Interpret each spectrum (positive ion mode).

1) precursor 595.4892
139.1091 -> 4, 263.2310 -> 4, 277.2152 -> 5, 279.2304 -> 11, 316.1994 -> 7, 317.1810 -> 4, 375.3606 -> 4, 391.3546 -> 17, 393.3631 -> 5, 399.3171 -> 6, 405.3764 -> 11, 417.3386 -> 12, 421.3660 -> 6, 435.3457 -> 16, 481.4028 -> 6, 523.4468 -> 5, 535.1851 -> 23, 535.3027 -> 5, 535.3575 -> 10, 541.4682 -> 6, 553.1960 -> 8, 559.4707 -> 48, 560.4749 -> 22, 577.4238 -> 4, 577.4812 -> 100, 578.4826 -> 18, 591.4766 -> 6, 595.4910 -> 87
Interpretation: Likely formula C36H66O6 ([M+H]+, ion C36H67O6+). This scan alone may not settle the call. Confidence 0.74. It comes off at 2.3 min.
Assigned peaks: 277.2152 = C18H29O2+ | 279.2304 = C18H31O2+ | 375.3606 = C26H47O+ | 391.3546 = C26H47O2+ | 421.3660 = C27H49O3+ | 435.3457 = C27H47O4+ | 481.4028 = C33H53O2+ | 523.4468 = C36H59O2+ (loss of H8O4) | 559.4707 = C36H63O4+ (loss of 2 H2O) | 577.4812 = C36H65O5+ (loss of H2O) | 595.4910 = precursor

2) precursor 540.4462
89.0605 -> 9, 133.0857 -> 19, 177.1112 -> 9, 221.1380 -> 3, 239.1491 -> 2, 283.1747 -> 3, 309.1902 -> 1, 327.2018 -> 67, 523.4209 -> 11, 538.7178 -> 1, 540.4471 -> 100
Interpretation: Likely formula C28H58O8 ([M+NH4]+, ion C28H62NO8+). Confidence 0.87. It comes off at 2.3 min.
Assigned peaks: 283.1747 = C12H27O7+ | 327.2018 = C14H31O8+ | 523.4209 = C28H59O8+ (loss of NH3) | 540.4471 = precursor
Ranked candidates for C28H58O8 [M+NH4]+: CCCCCCCCCCCCCCOCCOCCOCCOCCOCCOCCOCCO, p=0.26 | CCCCCCCCCCCCC(C)OCCOCCOCCOCCOCCOCCOCCO (in silico), p=0.06 | none of these, p=0.68

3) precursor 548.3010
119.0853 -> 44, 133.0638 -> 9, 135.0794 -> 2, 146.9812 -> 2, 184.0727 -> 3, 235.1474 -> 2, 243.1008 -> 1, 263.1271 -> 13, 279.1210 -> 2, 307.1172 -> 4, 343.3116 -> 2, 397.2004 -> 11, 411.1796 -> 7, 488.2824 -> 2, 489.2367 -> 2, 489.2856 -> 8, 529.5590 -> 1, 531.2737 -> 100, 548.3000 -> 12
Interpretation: Likely formula C33H38O6 ([M+NH4]+, ion C33H42NO6+). Confidence 0.90. It comes off at 2.3 min.
Assigned peaks: 119.0853 = C9H11+ | 133.0638 = C9H9O+ | 263.1271 = C15H19O4+ | 307.1172 = C16H19O6+ | 397.2004 = C24H29O5+ | 411.1796 = C24H27O6+ | 531.2737 = C33H39O6+ (loss of NH3) | 548.3000 = precursor

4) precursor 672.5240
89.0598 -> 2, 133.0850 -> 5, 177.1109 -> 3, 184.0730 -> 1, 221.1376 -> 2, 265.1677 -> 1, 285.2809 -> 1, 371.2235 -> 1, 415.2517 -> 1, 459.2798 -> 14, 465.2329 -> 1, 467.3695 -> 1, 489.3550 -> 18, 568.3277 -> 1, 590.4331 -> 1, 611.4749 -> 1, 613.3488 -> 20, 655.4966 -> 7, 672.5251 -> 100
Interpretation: Composition C34H74NO11+; not identified further. It comes off at 2.4 min.

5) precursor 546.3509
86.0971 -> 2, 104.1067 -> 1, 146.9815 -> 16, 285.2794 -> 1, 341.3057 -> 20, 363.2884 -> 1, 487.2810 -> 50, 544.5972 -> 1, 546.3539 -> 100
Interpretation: Likely the lipid LPC 18:0 (C26H54NO7P, [M+Na]+). Confidence 0.74. It comes off at 2.3 min.
Assigned peaks: 146.9815 = C2H5NaO4P+ | 341.3057 = C21H41O3+ | 487.2810 = C23H45NaO7P+ (loss of C3H9N) | 546.3539 = precursor

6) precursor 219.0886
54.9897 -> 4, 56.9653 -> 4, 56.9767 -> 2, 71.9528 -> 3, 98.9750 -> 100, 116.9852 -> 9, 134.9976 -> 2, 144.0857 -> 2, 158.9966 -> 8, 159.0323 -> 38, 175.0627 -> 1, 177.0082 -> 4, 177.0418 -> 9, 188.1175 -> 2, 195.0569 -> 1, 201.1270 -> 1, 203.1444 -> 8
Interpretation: Likely metal adduct ion. Confidence 0.71. It comes off at 2.3 min.

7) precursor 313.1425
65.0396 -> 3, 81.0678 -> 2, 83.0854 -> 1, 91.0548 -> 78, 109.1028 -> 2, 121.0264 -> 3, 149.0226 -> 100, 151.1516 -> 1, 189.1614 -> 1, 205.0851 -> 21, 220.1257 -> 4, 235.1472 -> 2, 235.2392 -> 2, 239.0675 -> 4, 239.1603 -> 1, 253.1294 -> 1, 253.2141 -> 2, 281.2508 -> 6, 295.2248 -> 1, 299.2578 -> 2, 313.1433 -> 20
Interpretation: [M+H]+ of C19H20O4; a weak lead is Benzyl butyl phthalate, CCCCOC(=O)c1ccccc1C(=O)OCc1ccccc1 or something close to it. Class: Benzene and substituted derivatives. Confidence 0.57. It comes off at 2.4 min.
Assigned peaks: 91.0548 = C7H7+ | 149.0226 = C8H5O3+ | 205.0851 = C12H13O3+ | 313.1433 = precursor
Ranked candidates for C19H20O4 [M+H]+: Benzyl butyl phthalate, CCCCOC(=O)c1ccccc1C(=O)OCc1ccccc1, p=0.57 | none of these, p=0.43

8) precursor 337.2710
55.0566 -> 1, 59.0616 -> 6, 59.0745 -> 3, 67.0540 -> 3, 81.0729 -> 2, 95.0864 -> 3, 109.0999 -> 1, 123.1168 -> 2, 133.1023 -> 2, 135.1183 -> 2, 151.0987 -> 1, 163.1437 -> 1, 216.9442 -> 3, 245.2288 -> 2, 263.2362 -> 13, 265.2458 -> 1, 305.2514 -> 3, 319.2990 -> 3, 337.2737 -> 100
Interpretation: Ion formula probably C21H37O3+. This scan alone may not settle the call. It comes off at 2.4 min.

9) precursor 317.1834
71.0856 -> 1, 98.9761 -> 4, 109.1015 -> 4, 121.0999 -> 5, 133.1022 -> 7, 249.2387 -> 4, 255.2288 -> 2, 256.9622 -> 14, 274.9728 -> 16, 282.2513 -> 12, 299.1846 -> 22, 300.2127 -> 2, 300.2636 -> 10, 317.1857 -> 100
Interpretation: Low-mass fragments fit 109.1015 C8H13+, 71.0856 C5H11+. It comes off at 2.3 min.

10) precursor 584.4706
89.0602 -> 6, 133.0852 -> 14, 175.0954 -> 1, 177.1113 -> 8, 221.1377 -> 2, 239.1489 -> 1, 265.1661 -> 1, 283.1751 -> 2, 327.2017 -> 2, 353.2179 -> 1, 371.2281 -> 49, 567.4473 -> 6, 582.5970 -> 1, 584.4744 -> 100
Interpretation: Likely formula C30H62O9 ([M+NH4]+, ion C30H66NO9+). Confidence 0.81. It comes off at 2.3 min.
Assigned peaks: 89.0602 = C4H9O2+ | 133.0852 = C6H13O3+ | 177.1113 = C8H17O4+ | 221.1377 = C10H21O5+ | 283.1751 = C12H27O7+ | 327.2017 = C14H31O8+ | 371.2281 = C16H35O9+ | 567.4473 = C30H63O9+ (loss of NH3) | 584.4744 = precursor
Ranked candidates for C30H62O9 [M+NH4]+: CCCCCCCCCCCCCCOCCOCCOCCOCCOCCOCCOCCOCCO, p=0.43 | CCCCCCCCCCCCC(C)OCCOCCOCCOCCOCCOCCOCCOCCO (in silico), p=0.05 | none of these, p=0.52

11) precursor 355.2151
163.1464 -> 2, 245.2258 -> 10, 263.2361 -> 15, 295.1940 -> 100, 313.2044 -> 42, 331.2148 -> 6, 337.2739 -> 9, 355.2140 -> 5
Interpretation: Mass differences fit C2H2O to 313.2044, C2H4O2 to 295.1940. It comes off at 2.2 min.

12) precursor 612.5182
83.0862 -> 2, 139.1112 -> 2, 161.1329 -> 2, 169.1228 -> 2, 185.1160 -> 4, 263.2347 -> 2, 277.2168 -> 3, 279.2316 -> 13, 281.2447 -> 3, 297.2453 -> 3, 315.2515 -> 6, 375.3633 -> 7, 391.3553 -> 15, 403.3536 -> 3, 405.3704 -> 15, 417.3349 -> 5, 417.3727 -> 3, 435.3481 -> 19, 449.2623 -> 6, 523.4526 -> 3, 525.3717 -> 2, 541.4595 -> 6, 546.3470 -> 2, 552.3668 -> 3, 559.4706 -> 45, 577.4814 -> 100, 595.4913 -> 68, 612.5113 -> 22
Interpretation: Likely formula C36H66O6 ([M+NH4]+, ion C36H70NO6+). Confidence 0.86. It comes off at 2.4 min.
Assigned peaks: 185.1160 = C10H17O3+ | 279.2316 = C18H31O2+ | 315.2515 = C18H35O4+ | 375.3633 = C26H47O+ | 391.3553 = C26H47O2+ | 405.3704 = C27H49O2+ | 541.4595 = C36H61O3+ (loss of H9NO3) | 559.4706 = C36H63O4+ (loss of 2 H2O + NH3) | 577.4814 = C36H65O5+ (loss of H2O + NH3) | 595.4913 = C36H67O6+ (loss of NH3) | 612.5113 = precursor

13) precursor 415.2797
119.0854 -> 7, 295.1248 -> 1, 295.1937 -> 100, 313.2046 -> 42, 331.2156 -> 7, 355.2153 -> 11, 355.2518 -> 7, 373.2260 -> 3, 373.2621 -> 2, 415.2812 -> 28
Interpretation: Candidate ion formulas, none certain: C21H39N2O6+ (68% of fragment height). Low-mass fragments fit 119.0854 C9H11+. It comes off at 2.2 min.

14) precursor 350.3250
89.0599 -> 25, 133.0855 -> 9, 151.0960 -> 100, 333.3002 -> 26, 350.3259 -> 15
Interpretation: [M+NH4]+ of C19H40O4; a weak lead is 2-[2-(2-tridecoxyethoxy)ethoxy]ethanol, CCCCCCCCCCCCCOCCOCCOCCO or something close to it. Confidence 0.51. It comes off at 2.3 min.
Assigned peaks: 151.0960 = C6H15O4+ | 333.3002 = C19H41O4+ (loss of NH3) | 350.3259 = precursor
Ranked candidates for C19H40O4 [M+NH4]+: 2-[2-(2-tridecoxyethoxy)ethoxy]ethanol, CCCCCCCCCCCCCOCCOCCOCCO, p=0.51 | none of these, p=0.49

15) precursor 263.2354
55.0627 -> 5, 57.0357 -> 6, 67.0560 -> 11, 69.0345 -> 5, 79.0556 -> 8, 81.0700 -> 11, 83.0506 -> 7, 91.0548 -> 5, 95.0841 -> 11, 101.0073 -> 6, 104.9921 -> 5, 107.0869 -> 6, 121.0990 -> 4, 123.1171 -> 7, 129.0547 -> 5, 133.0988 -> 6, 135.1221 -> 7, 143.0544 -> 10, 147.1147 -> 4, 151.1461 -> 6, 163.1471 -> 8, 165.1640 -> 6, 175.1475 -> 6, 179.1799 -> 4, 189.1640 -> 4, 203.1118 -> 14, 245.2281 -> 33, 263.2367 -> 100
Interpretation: Composition C18H31O+; not identified further. This scan alone may not settle the call. It comes off at 2.3 min.

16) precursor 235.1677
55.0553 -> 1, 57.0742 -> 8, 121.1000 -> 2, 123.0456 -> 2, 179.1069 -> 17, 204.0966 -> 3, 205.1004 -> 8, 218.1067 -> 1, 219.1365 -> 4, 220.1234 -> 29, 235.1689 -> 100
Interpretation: Composition C15H23O2+; not identified further. It comes off at 2.4 min.

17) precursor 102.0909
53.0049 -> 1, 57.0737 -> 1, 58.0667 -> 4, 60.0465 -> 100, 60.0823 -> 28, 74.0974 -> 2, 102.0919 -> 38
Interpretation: Ion formula probably C5H12NO+. It comes off at 2.4 min.

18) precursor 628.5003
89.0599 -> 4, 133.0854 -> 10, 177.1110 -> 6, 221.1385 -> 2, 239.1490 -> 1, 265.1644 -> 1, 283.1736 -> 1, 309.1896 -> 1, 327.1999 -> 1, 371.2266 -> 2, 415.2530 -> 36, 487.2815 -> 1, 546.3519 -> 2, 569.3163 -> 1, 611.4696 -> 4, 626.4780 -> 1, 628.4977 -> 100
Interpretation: Likely formula C32H66O10 ([M+NH4]+, ion C32H70NO10+). Confidence 0.84. It comes off at 2.3 min.
Assigned peaks: 89.0599 = C4H9O2+ | 133.0854 = C6H13O3+ | 177.1110 = C8H17O4+ | 221.1385 = C10H21O5+ | 371.2266 = C16H35O9+ | 415.2530 = C18H39O10+ | 611.4696 = C32H67O10+ (loss of NH3) | 628.4977 = precursor
Ranked candidates for C32H66O10 [M+NH4]+: CCCCCCCCCCCCCCOCCOCCOCCOCCOCCOCCOCCOCCOCCO, p=0.44 | CCCCCCCCCCCCC(C)OCCOCCOCCOCCOCCOCCOCCOCCOCCO (in silico), p=0.03 | none of these, p=0.53

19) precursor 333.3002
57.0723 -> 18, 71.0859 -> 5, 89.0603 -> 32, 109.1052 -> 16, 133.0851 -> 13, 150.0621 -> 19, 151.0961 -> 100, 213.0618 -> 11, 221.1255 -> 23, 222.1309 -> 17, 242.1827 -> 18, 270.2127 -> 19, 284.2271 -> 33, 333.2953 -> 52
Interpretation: Likely formula C19H40O4 ([M+H]+, ion C19H41O4+). It comes off at 2.3 min.

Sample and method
Preparation in this study: Serum lipid extraction.
Run type: pooled QC
Method: LC-QTOF positive mode
Title: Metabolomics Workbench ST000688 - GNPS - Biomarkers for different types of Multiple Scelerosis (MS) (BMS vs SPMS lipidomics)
